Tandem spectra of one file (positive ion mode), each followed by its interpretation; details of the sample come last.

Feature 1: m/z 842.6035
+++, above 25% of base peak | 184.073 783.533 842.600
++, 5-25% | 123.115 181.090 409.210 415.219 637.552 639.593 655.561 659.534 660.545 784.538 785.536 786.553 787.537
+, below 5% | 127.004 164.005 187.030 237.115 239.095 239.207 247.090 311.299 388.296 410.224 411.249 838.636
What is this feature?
Tentative composition C48H86NNaO7P+. Another ion of the same compound would help confirm this. Estimated probability 0.83. Retention time: 11.1 min.
Peaks:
842.600 C48H86NNaO7P+ precursor
655.561 C41H76NaO4+
415.219 C19H37NaO6P+
409.210 C20H35NaO5P+

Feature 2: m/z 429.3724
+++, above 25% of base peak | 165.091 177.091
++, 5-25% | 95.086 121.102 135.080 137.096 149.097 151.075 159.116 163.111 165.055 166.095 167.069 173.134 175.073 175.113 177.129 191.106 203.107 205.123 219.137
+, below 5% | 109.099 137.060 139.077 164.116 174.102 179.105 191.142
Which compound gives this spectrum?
Tentative composition C29H49O2+. Estimated probability 0.58. Retention time: 11.1 min.
Peaks:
219.137 C14H19O2+
203.107 C13H15O2+
191.142 C13H19O+
191.106 C12H15O2+
177.091 C11H13O2+
165.091 C10H13O2+
163.111 C11H15O+
159.116 C12H15+
151.075 C9H11O2+
149.097 C10H13O+
137.096 C9H13O+
137.060 C8H9O2+
135.080 C9H11O+
121.102 C9H13+
Chance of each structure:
Cc1c(C)c2c(c(C)c1O)C=CC(C)(CCCC(C)CCCC(C)CCCC(C)C)O2 as [M+H]+: 30%
Tocopherylquinone, CC1=C(C)C(=O)C(CCC(C)(O)CCCC(C)CCCC(C)CCCC(C)C)=C(C)C1=O as [M+H-H2O]+: 7%
other: 63%

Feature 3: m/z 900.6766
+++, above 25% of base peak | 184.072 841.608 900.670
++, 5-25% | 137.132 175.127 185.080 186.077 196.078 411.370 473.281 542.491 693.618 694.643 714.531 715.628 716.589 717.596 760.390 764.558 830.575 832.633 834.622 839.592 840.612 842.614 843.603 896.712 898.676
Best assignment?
Tentative composition C52H96NNaO7P+. Another ion of the same compound would help confirm this. Estimated probability 0.73. Retention time: 11.1 min.
Peaks:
900.670 C52H96NNaO7P+ precursor
842.614 C49H88NaO7P+•
841.608 C49H87NaO7P+ (loss of C3H9N)
764.558 C44H79NO7P+
716.589 C39H84NNaO6P+
694.643 C45H85NNaO2+
185.080 C9H13O4+
137.132 C10H17+

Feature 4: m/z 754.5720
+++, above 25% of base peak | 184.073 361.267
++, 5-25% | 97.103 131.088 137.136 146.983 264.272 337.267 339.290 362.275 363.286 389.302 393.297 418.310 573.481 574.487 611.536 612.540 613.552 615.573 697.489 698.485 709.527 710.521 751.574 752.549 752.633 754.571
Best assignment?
Tentative composition C43H81NO7P+. A better scan would help confirm this. Retention time: 11.2 min.

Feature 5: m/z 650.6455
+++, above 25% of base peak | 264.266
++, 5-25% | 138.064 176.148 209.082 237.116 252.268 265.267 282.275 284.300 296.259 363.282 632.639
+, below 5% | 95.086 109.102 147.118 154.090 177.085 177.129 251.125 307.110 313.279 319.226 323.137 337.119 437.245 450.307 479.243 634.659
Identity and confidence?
Tentative composition C42H84NO3+. A better scan would help confirm this. Some main peaks are unassigned, so the spectrum may be mixed. Retention time: 11.2 min.

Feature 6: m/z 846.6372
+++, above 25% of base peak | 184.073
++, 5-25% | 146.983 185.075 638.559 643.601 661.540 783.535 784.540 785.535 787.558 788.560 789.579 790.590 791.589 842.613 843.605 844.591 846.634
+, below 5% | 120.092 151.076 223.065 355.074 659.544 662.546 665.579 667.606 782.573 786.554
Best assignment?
A weak lead: PC O-42:7, C50H88NO7P, [M+H]+. A better scan would help confirm this. Estimated probability 0.68. Retention time: 11.3 min.
Peaks:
846.634 C50H89NO7P+ precursor
789.579 C47H82O7P+ (loss of C3H7N)
643.601 C43H79O3+
638.559 C39H77NO3P+
146.983 C4H4O4P+

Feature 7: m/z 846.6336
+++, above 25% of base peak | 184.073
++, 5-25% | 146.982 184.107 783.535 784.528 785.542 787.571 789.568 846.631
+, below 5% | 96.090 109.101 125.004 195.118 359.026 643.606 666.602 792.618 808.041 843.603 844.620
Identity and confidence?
A weak lead: PC O-42:7, C50H88NO7P, [M+H]+. A better scan would help confirm this. Estimated probability 0.69. Retention time: 11.3 min.

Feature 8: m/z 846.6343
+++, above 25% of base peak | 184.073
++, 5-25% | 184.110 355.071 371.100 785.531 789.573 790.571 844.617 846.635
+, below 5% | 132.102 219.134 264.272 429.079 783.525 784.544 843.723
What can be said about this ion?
Likely formula C50H88NO7P ([M+H]+, ion C50H89NO7P+). Likely class: Glycerophospholipids. Estimated probability 0.75. Retention time: 11.4 min.
Peaks:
846.635 C50H89NO7P+ precursor
790.571 C46H81NO7P+ (loss of C4H8)
184.110 C6H19NO3P+

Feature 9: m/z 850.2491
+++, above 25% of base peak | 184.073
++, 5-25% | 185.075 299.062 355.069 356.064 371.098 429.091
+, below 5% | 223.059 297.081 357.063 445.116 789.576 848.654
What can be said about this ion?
Reads as siloxane background ion. A better scan would help confirm this. Estimated probability 0.93. Retention time: 11.5 min.

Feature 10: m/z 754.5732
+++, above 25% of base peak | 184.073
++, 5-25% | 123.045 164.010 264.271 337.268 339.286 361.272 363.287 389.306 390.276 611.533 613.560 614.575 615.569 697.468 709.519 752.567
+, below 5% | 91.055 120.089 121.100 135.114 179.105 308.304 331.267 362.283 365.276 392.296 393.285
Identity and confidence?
Tentative composition C43H81NO7P+. Likely class: Glycerophospholipids. Estimated probability 0.75. Retention time: 11.5 min.
Peaks:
615.569 C41H75O3+
390.276 C20H41NO4P+
363.287 C23H39O3+
362.283 C26H36N+
361.272 C23H37O3+
164.010 C4H7NO4P+
121.100 C9H13+

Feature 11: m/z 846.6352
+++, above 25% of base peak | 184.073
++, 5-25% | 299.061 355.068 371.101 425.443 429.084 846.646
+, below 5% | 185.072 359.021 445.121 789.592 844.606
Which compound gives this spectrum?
Likely formula C50H88NO7P ([M+H]+, ion C50H89NO7P+). Likely class: Glycerophospholipids. Estimated probability 0.75. Retention time: 11.5 min.

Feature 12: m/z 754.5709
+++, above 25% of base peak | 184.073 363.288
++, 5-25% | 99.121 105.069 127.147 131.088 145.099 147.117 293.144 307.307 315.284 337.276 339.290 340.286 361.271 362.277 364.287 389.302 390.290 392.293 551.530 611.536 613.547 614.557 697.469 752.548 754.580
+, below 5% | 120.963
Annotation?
Tentative composition C43H81NO7P+. A better scan would help confirm this. Estimated probability 0.73. Retention time: 11.5 min.
Peaks:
754.580 C43H81NO7P+ precursor
611.536 C41H71O3+
363.288 C23H39O3+
337.276 C24H35N+•
147.117 C11H15+
105.069 C8H9+

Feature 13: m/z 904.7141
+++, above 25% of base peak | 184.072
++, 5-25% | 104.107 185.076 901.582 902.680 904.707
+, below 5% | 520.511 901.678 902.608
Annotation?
Tentative composition C54H99NO7P+. A better scan would help confirm this. Estimated probability 0.72. Retention time: 11.5 min.
Peaks:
904.707 C54H99NO7P+ precursor
104.107 C5H14NO+

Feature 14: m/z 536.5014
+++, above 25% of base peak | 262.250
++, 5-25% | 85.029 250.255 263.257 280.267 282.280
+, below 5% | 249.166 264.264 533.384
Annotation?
The ion is C34H66NO3+. A better scan would help confirm this. Retention time: 11.6 min.

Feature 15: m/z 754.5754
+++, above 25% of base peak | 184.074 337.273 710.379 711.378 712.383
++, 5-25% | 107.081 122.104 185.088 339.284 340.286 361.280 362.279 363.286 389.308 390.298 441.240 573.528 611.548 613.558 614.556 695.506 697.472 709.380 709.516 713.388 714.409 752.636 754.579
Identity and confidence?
Tentative composition C43H81NO7P+. A better scan would help confirm this. Some main peaks are unassigned, so the spectrum may be mixed. Retention time: 11.7 min.

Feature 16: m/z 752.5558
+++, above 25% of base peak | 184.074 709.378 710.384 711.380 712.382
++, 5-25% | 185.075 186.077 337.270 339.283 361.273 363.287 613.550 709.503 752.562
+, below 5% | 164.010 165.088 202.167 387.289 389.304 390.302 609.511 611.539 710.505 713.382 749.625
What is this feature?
Tentative composition C43H79NO7P+. Some main peaks are unassigned, so the spectrum may be mixed. Retention time: 11.7 min.

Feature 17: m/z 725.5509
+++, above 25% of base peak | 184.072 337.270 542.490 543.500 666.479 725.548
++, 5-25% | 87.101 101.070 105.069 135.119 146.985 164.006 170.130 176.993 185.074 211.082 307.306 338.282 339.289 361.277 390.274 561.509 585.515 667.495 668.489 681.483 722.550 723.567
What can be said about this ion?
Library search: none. No formula scored well. Losses from the precursor: C3H9N to 666.479. Low-mass fragments fit 101.070 C4H9N2O+. Retention time: 11.7 min.

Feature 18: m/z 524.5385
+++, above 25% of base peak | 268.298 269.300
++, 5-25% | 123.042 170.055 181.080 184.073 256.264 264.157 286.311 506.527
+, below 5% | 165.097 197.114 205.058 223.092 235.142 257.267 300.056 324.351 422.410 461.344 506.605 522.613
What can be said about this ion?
The ion is C34H70NO2+. A better scan would help confirm this. Retention time: 11.7 min.

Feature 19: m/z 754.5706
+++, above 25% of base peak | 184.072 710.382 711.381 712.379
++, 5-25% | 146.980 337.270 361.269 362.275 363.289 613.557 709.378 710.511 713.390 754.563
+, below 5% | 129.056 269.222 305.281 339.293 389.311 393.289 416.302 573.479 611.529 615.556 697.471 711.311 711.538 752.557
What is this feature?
Tentative composition C43H81NO7P+. A better scan would help confirm this. Some main peaks are unassigned, so the spectrum may be mixed. Retention time: 11.7 min.

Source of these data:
Organism or sample type: Homo sapiens
Acquired on: maXis
Preparation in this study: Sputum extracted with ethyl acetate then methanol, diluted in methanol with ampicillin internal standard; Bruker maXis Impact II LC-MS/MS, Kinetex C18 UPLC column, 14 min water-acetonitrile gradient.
Material: sputum
Clinical group: cystic fibrosis
Method: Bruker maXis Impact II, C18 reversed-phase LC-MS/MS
Extract: ethyl acetate and methanol
Project: Longitudinal CF Sputum Samples
Tags: Cystic Fibrosis
Accession: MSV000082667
